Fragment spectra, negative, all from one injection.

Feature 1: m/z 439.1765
[439.1761   999 (precursor) | 151.0765   98 (C9H11O2-) | 195.0663   64 (C10H11O4-) | 133.0658   56 (C9H9O-)]
What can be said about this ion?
C25H27O7-; most likely C25H28O7 as [M-H]-. No structure assigned. Estimated probability 0.77.

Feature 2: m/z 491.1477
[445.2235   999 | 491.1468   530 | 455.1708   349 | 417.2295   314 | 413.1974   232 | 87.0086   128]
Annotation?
Best ion formula, uncertain: C25H28ClO8-.

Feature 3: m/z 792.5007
[712.4986   999 | 252.2085   290 (C14H26N3O-) | 682.4880   287 | 270.2188   257 (C14H28N3O2-) | 235.1816   227 (C14H23N2O-) | 414.2722   193 (C19H36N5O5-) | 73.0405   181 (C2H5N2O-) | 130.0621   140 (C4H8N3O2-) | 384.2619   132 (C18H34N5O4-) | 157.1347   109 (C8H17N2O-) | 309.2296   109 (C16H29N4O2-) | 113.0357   93 (C4H5N2O2-) | 96.0091   90 (C4H2NO2-) | 182.1297   62 (C9H16N3O-)]
Which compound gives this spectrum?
[M+Cl]- of C37H71N7O9; a weak lead is Aspercryptin A1, CCCCCCCCCCC(CO)NC(=O)C(CC(N)=O)NC(=O)C(CCCCCC)NC(=O)C(NC(=O)C(NC(=O)C(N)CO)C(C)O)C(C)CC or something close to it. This ion alone may not settle the call. Estimated probability 0.61.

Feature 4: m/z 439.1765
[439.1765   999 (precursor) | 195.0665   47 (C10H11O4-) | 151.0764   37 (C9H11O2-)]
Which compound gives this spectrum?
Best ion formula, uncertain: C25H27O7-. Estimated probability 0.90.

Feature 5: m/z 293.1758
[293.1763   999 (precursor) | 249.1863   547 (C16H25O2-) | 231.1756   107 (C16H23O-)]
What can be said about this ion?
C17H25O4-; most likely C17H26O4 as [M-H]-. No structure assigned. A better scan would help confirm this. Estimated probability 0.78.

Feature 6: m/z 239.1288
[195.1391   999 (C12H19O2-) | 154.0636   245 (C8H10O3-•) | 239.1294   103 (precursor)]
What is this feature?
C13H19O4-; most likely C13H20O4 as [M-H]-. No structure assigned. A better scan would help confirm this. Estimated probability 0.92.
Candidates for C13H20O4 [M-H]-, with the chance of each: CC(C)CC(=O)C1=C(O)C(CC(C)C)OC1=O, p=7%; 2-heptyl-4-methylidene-5-oxooxolane-3-carboxylic acid, C=C1C(=O)OC(CCCCCCC)C1C(=O)O, p=3%; none of these, p=90%

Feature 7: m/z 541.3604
[541.3606   999 (precursor) | 239.1287   24 (C13H19O4-) | 439.1765   18 | 242.1760   14 (C13H24NO3-) | 440.1799   5]
Annotation?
C27H49N4O7-; most likely C27H50N4O7 as [M-H]-. No structure assigned. A better scan would help confirm this. Estimated probability 0.90.

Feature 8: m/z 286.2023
[74.0245   999 (C2H4NO2-) | 130.0507   471 (C5H8NO3-) | 286.2023   184 (precursor)]
What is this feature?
A weak lead: FA 13:0;O amide of glycine, C15H29NO4, [M-H]-. Estimated probability 0.54.

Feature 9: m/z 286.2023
[74.0246   999 (C2H4NO2-) | 130.0510   468 (C5H8NO3-) | 286.2025   181 (precursor)]
Best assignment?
A weak lead: FA 13:0;O amide of glycine, C15H29NO4, [M-H]-. Estimated probability 0.54.

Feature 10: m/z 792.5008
[792.5018   999 (precursor) | 712.4983   798 | 384.2617   398 (C18H34N5O4-) | 756.5247   330 (C37H70N7O9-) | 682.4879   206 | 366.2510   138 (C18H32N5O3-) | 414.2727   134 (C19H36N5O5-) | 235.1817   121 (C14H23N2O-) | 270.2189   120 (C14H28N3O2-) | 327.2403   63 (C16H31N4O3-) | 297.2185   55 | 130.0623   53 (C4H8N3O2-) | 252.2086   38 (C14H26N3O-) | 73.0394   38]
Best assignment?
C37H71ClN7O9-; most likely C37H71N7O9 as [M+Cl]-. No structure assigned. This ion alone may not settle the call. Estimated probability 0.79.

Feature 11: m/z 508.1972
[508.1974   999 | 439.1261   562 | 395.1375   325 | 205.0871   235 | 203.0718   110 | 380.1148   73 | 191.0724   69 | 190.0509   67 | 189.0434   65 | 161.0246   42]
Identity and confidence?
Candidate ion formulas, none certain: C28H30NO8- (92% of fragment height). If right, neutral C28H31NO8, [M-H]-. Assuming C28H30NO8-: assigned ions: 380.1148 C21H18NO6-, 205.0871 C12H13O3-, 203.0718 C12H11O3-, 190.0509 C10H8NO3-, 161.0246 C9H5O3-.

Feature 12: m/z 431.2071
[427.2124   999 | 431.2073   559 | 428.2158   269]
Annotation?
Best ion formula, uncertain: C24H31O7-. Possibly formed in the source. Some main peaks are unassigned, so the spectrum may be mixed.

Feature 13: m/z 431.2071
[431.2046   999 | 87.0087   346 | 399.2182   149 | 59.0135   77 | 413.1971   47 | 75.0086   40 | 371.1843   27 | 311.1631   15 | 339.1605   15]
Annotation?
Mass differences fit H2O to 413.1971. Low-mass fragments fit 87.0087 C3H3O3-, 75.0086 C2H3O3-, 59.0135 C2H3O2-.

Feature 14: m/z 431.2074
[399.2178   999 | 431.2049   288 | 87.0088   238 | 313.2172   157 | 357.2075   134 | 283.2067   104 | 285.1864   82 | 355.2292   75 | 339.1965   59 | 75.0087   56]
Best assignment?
Composition C24H31O7-; not identified further.

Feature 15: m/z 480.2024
[436.2133   999 (C26H30NO5-) | 421.1902   541 (C25H27NO5-•) | 175.0764   358 (C11H11O2-) | 175.0275   250 (C9H5NO3-•)]
What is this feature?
C27H30NO7-; most likely C27H31NO7 as [M-H]-. No structure assigned. Estimated probability 0.85.

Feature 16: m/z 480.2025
[480.2044   999 (precursor) | 436.2135   788 (C26H30NO5-) | 421.1908   358 (C25H27NO5-•) | 366.1354   167 (C21H20NO5-) | 175.0766   151 (C11H11O2-)]
What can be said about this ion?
C27H30NO7-; most likely C27H31NO7 as [M-H]-. No structure assigned. Estimated probability 0.87.

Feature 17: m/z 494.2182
[205.0871   999 (C12H13O3-) | 425.1481   364 (C23H23NO7-•) | 182.0221   209 (C8H6O5-•) | 494.2189   140 (precursor) | 150.0323   118 (C8H6O3-•) | 219.0536   110 (C11H9NO4-•) | 220.0614   82 (C11H10NO4-)]
What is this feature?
C28H32NO7-; most likely C28H33NO7 as [M-H]-. No structure assigned. Estimated probability 0.85.

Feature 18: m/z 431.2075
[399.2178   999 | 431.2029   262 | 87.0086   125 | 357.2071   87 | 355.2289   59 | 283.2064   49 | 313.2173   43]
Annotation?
Composition C24H31O7-; not identified further.

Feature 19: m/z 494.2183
[205.0873   999 (C12H13O3-) | 494.2190   939 (precursor) | 425.1488   515 (C23H23NO7-•) | 219.0538   128 (C11H9NO4-•) | 220.0616   91 (C11H10NO4-)]
Identity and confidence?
C28H32NO7-; most likely C28H33NO7 as [M-H]-. No structure assigned. Estimated probability 0.85.

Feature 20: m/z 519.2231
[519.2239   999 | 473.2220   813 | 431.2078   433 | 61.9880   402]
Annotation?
Composition C27H35O10-; not identified further. A better scan would help confirm this.

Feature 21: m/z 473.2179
[427.2125   999 (C25H31O6-) | 473.2180   942 (precursor) | 428.2158   282 | 431.2074   248 (C24H31O7-) | 432.2108   65]
Identity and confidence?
Best ion formula, uncertain: C26H33O8-. Estimated probability 0.76.

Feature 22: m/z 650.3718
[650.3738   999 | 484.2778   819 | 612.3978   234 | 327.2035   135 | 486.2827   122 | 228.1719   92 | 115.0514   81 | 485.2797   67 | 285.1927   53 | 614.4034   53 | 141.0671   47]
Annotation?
Low-mass fragments fit 141.0671 C6H9N2O2-, 115.0514 C4H7N2O2-.

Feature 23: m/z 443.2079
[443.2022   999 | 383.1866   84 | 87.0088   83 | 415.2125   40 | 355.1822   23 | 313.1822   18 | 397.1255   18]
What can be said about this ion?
Mass differences fit CO to 415.2125, C2H4O2 to 383.1866. Low-mass fragments fit 87.0088 C3H3O3-.

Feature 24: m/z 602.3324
[566.3558   999 (C28H48N5O7-) | 602.3329   978 (precursor) | 299.1727   181 (C13H23N4O4-) | 88.0404   99 (C3H6NO2-) | 281.1623   94 (C13H21N4O3-) | 441.3076   74 (C22H41N4O5-) | 292.2028   63 (C16H26N3O2-) | 382.2104   56 | 144.0779   55 (C5H10N3O2-) | 165.1033   47 (C9H13N2O-) | 310.2137   44 (C16H28N3O3-)]
Annotation?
C28H49ClN5O7-; most likely C28H49N5O7 as [M+Cl]-. No structure assigned. Estimated probability 0.73.
Candidates for C28H49N5O7 [M+Cl]-, with the chance of each: Isariin C, CCCCCCC1CC(=O)NCC(=O)NC(C(C)C)C(=O)NC(CC(C)C)C(=O)NC(C)C(=O)NC(C)C(=O)O1, p=17%; CCCCC(C)C1CC(=O)NCC(=O)NC(C(C)C)C(=O)NC(CC(C)C)C(=O)NC(C)C(=O)NC(C)C(=O)O1 (in silico), p=3%; none of these, p=80%

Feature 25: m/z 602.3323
[566.3561   999 (C28H48N5O7-) | 88.0404   220 (C3H6NO2-) | 182.1300   183 (C9H16N3O-) | 299.1727   132 (C13H23N4O4-) | 126.0673   89 (C5H8N3O-) | 165.1035   84 (C9H13N2O-) | 441.3087   81 (C22H41N4O5-) | 200.1405   77 (C9H18N3O2-) | 602.3333   75 (precursor) | 239.1514   66 (C11H19N4O2-) | 115.0878   65 (C5H11N2O-) | 87.0563   53 (C3H7N2O-) | 144.0776   52 (C5H10N3O2-) | 382.2098   45 (C17H28N5O5-)]
Which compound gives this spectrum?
C28H49ClN5O7-; most likely C28H49N5O7 as [M+Cl]-. No structure assigned. Estimated probability 0.72.
Candidates for C28H49N5O7 [M+Cl]-, with the chance of each: Isariin C, CCCCCCC1CC(=O)NCC(=O)NC(C(C)C)C(=O)NC(CC(C)C)C(=O)NC(C)C(=O)NC(C)C(=O)O1, p=17%; CCCCC(C)C1CC(=O)NCC(=O)NC(C(C)C)C(=O)NC(CC(C)C)C(=O)NC(C)C(=O)NC(C)C(=O)O1 (in silico), p=3%; none of these, p=80%

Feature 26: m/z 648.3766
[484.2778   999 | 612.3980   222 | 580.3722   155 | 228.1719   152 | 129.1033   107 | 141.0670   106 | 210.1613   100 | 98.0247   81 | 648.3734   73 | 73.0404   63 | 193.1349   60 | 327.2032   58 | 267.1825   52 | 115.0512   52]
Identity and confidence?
Low-mass fragments fit 141.0670 C6H9N2O2-, 129.1033 C6H13N2O-, 115.0512 C4H7N2O2-, 98.0247 C4H4NO2-, 73.0404 C2H5N2O-.

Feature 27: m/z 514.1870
[366.1348   999 (C21H20NO5-) | 175.0275   434 (C9H5NO3-•) | 334.1088   287 (C20H16NO4-) | 445.1376   218 | 220.0616   216 (C11H10NO4-) | 351.1114   173 (C20H17NO5-•) | 470.1980   149 (C29H28NO5-) | 189.0430   95 | 238.0508   85 (C14H8NO3-) | 514.1942   67 | 176.0354   65 (C9H6NO3-) | 175.0759   61 (C11H11O2-) | 190.0508   46 (C10H8NO3-) | 292.0985   43 (C18H14NO3-)]
What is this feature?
C30H28NO7-; most likely C30H29NO7 as [M-H]-. No structure assigned. Estimated probability 0.85.

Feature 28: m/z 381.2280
[337.2390   999 (C20H33O4-) | 123.0450   909 (C7H7O2-) | 339.1964   492 | 113.0244   397 (C5H5O3-) | 153.0556   296 (C8H9O3-) | 321.1862   129 | 337.1813   99 | 295.1339   99 | 351.1596   90 | 365.1755   81 | 85.0657   64 (C5H9O-) | 203.1443   63 (C14H19O-) | 253.1238   63 | 347.1643   62]
Best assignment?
Best ion formula, uncertain: C21H33O6-. Estimated probability 0.81.

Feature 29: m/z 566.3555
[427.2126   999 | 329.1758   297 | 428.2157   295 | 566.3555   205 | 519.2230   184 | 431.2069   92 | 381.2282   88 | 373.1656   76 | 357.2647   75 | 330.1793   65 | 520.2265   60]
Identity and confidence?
Composition C28H48N5O7-; not identified further. A better scan would help confirm this. Some main peaks are unassigned, so the spectrum may be mixed.
